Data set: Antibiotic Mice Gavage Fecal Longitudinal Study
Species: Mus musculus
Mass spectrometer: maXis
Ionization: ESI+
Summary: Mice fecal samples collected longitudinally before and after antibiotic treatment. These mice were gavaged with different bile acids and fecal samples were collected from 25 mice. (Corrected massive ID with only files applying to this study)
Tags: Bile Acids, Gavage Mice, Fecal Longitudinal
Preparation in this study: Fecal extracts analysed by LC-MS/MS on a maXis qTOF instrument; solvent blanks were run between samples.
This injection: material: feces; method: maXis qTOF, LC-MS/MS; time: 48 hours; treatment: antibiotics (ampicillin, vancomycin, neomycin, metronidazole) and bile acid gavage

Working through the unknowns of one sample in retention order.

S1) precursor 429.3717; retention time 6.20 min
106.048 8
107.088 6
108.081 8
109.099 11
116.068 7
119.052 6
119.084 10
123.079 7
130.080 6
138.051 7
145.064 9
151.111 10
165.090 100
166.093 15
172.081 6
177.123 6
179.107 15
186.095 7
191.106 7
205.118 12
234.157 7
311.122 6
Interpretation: Tentative composition C29H49O2+.

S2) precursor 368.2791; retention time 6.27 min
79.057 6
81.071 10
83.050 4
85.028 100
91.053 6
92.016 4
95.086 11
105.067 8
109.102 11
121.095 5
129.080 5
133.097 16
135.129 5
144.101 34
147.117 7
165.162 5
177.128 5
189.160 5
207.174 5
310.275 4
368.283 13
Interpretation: The ion is C21H38NO4+. This scan alone may not settle the call. Estimated probability 0.97.
Peaks: 85.028 C4H5O2+ | 95.086 C7H11+ | 109.102 C8H13+ | 147.117 C11H15+ | 177.128 C12H17O+ | 207.174 C14H23O+ | 310.275 C19H36NO2+ (C2H2O2 lost) | 368.283 C21H38NO4+ (precursor)

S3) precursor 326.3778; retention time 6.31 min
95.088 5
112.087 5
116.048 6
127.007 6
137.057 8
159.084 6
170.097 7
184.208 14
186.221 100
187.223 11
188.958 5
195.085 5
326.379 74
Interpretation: [M]+ of C22H48N; probably Didecyl-dimethylammonium, CCCCCCCCCC[N+](C)(C)CCCCCCCCCC or a near isomer. Class: Organonitrogen compounds. Estimated probability 0.84.
Possible structures for C22H48N [M]+ (probability): Didecyl-dimethylammonium, CCCCCCCCCC[N+](C)(C)CCCCCCCCCC (0.45) | not listed (0.55)
Peaks: 186.221 C12H28N+ | 326.379 C22H48N+ (precursor)

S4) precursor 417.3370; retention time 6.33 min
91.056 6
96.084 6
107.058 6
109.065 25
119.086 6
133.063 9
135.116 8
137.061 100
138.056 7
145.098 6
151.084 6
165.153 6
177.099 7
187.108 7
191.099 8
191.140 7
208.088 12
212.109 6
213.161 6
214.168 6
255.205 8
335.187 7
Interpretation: Tentative composition C27H45O3+. This scan alone may not settle the call.

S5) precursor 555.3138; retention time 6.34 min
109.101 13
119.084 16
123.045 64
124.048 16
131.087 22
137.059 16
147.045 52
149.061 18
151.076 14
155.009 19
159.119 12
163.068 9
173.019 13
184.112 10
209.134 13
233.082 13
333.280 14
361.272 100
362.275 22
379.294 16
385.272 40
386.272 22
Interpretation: Tentative composition C29H47O10+. This scan alone may not settle the call.

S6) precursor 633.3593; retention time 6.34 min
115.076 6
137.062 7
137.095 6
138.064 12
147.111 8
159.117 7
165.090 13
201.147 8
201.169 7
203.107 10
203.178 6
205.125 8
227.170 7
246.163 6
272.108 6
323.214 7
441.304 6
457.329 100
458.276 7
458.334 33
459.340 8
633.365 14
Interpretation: Likely formula C33H54O10 ([M+Na]+, ion C33H54NaO10+). This scan alone may not settle the call. Estimated probability 0.71.
Peaks: 115.076 C6H11O2+ | 159.117 C12H15+ | 165.090 C10H13O2+ | 203.107 C13H15O2+ | 441.304 C21H45O9+ | 457.329 C27H46NaO4+ | 633.365 C33H54NaO10+ (precursor)

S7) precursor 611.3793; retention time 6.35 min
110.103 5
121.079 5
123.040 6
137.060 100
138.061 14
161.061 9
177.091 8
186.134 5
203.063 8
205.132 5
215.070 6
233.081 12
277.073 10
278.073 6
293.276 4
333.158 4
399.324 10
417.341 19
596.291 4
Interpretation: Tentative composition C33H55O10+. Estimated probability 0.79.
Peaks: 137.060 C8H9O2+ | 177.091 C11H13O2+ | 215.070 C13H11O3+ | 233.081 C13H13O4+ | 399.324 C27H43O2+

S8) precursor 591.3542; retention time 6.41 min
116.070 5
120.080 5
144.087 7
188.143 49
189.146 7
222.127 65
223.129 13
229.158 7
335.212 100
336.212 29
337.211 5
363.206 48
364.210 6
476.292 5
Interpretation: Tentative composition C34H47N4O5+. Estimated probability 0.63.
Peaks: 116.070 C5H10NO2+ | 120.080 C8H10N+ | 188.143 C13H18N+ | 222.127 C16H16N+ | 229.158 C16H21O+ | 335.212 C22H27N2O+ | 337.211 C18H29N2O4+ | 363.206 C23H27N2O2+ | 476.292 C29H38N3O3+

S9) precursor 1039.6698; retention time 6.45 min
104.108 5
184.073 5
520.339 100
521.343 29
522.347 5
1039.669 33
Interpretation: The ion is C52H101N2O14P2+. This ion alone may not settle the call. Much of the strong signal is not assigned to this ion.

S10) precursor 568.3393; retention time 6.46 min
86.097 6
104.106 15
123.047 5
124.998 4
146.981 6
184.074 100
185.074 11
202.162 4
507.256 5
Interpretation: The ion is C30H51NO7P+. This scan alone may not settle the call.

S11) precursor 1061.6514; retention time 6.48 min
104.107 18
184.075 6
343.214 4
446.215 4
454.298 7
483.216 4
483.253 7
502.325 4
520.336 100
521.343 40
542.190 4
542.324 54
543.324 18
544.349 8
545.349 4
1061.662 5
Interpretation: Tentative composition C52H100N2NaO14P2+. This scan alone may not settle the call. Much of the strong signal is not assigned to this ion.

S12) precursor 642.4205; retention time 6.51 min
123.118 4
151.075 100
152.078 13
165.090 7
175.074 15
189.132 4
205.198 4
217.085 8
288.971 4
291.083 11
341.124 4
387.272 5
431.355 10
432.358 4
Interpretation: Likely formula C34H56O10 ([M+NH4]+, ion C34H60NO10+). Class: Prenol lipids. Estimated probability 0.90.
Peaks: 151.075 C9H11O2+ | 217.085 C13H13O3+ | 341.124 C16H21O8+ | 387.272 C21H39O6+

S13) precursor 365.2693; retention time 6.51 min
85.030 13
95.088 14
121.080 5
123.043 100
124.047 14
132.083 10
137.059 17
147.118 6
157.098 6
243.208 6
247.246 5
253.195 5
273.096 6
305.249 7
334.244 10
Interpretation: Tentative composition C22H37O4+.

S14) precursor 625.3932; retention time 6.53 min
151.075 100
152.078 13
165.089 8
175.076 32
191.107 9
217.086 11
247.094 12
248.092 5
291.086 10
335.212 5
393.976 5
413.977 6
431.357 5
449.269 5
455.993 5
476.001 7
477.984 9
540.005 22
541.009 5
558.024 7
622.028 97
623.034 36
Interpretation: Likely formula C34H56O10 ([M+H]+, ion C34H57O10+). Much of the strong signal is not assigned to this ion.

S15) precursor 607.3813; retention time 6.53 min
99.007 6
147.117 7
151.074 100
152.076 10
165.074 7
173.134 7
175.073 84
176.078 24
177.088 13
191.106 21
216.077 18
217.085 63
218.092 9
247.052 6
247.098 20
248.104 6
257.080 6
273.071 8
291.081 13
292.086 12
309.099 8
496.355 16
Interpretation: Tentative composition C34H55O9+. This scan alone may not settle the call. Estimated probability 0.77.
Peaks: 147.117 C11H15+ | 151.074 C9H11O2+ | 191.106 C12H15O2+ | 216.077 C13H12O3+• | 217.085 C13H13O3+ | 257.080 C15H13O4+ | 496.355 C32H48O4+•

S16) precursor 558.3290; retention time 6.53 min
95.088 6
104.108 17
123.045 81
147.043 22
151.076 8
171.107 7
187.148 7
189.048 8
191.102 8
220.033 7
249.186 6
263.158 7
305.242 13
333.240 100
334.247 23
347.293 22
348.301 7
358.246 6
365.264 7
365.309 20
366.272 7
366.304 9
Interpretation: Low-mass fragments fit 151.076 C9H11O2+, 123.045 C7H7O2+.

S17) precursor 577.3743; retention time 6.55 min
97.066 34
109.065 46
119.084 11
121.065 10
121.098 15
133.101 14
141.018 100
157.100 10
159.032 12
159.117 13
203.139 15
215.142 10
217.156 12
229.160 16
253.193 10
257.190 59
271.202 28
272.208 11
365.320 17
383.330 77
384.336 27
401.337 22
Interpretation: Likely formula C33H52O8 ([M+H]+, ion C33H53O8+). Class: Steroids and steroid derivatives. Estimated probability 0.82.
Possible structures for C33H52O8 [M+H]+ (probability): CC(C)CCCC(C)C1C(OC2OC(C(=O)O)C(O)C(O)C2O)CC2C3CCC4=CC(=O)CCC4(C)C3CCC21C (in silico) (0.05) | CC(CCCC(C)C1CCC2C3CCC4=CC(=O)CCC4(C)C3CCC12C)COC1OC(C(=O)O)C(O)C(O)C1O (in silico) (0.03) | CC(C)CCC(OC1OC(C(=O)O)C(O)C(O)C1O)C(C)C1CCC2C3CCC4=CC(=O)CCC4(C)C3CCC12C (in silico) (0.03) | not listed (0.89)
Peaks: 109.065 C7H9O+ | 121.065 C8H9O+ | 133.101 C10H13+ | 141.018 C6H5O4+ | 159.117 C12H15+ | 215.142 C15H19O+ | 253.193 C19H25+ | 257.190 C18H25O+ | 365.320 C27H41+ | 383.330 C27H43O+ | 384.336 C27H44O+•

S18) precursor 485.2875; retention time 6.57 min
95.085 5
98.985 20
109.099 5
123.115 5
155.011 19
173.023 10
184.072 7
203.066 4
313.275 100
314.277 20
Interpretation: Tentatively the lipid LPG 16:0 (C22H45O9P, [M+H]+). This scan alone may not settle the call. Estimated probability 0.70.
Peaks: 95.085 C7H11+ | 98.985 H4O4P+ | 155.011 C3H8O5P+ | 313.275 C19H37O3+

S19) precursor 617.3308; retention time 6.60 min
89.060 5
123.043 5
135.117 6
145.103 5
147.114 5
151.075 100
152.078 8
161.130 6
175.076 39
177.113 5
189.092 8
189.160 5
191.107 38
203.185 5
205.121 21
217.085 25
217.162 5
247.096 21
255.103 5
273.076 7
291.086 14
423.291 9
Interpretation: Tentative composition C34H49O10+. Estimated probability 0.75.
Peaks: 135.117 C10H15+ | 151.075 C9H11O2+ | 175.076 C11H11O2+ | 189.092 C12H13O2+ | 191.107 C12H15O2+ | 217.085 C13H13O3+ | 247.096 C14H15O4+ | 273.076 C15H13O5+ | 291.086 C15H15O6+ | 423.291 C28H39O3+

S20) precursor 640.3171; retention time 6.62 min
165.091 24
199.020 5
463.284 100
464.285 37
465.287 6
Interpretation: Tentative composition C34H48NaO10+. What was isolated is the M+1 isotope of that ion. Estimated probability 0.59.

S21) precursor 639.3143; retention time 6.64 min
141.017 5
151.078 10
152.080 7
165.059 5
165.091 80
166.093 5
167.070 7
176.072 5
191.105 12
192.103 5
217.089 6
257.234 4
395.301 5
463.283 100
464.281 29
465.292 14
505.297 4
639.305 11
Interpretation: Tentative composition C34H48NaO10+. Estimated probability 0.60.
Peaks: 165.091 C10H13O2+ | 167.070 C9H11O3+ | 191.105 C12H15O2+

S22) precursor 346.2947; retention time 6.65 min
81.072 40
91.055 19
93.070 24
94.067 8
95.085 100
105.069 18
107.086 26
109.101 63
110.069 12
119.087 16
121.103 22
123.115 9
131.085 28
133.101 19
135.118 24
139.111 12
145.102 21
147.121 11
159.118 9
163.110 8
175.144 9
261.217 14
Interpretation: Tentative composition C19H40NO4+. This ion alone may not settle the call. Estimated probability 0.60.
Peaks: 91.055 C7H7+ | 93.070 C7H9+ | 95.085 C7H11+ | 105.069 C8H9+ | 107.086 C8H11+ | 109.101 C8H13+ | 131.085 C10H11+ | 133.101 C10H13+ | 139.111 C9H15O+ | 159.118 C12H15+
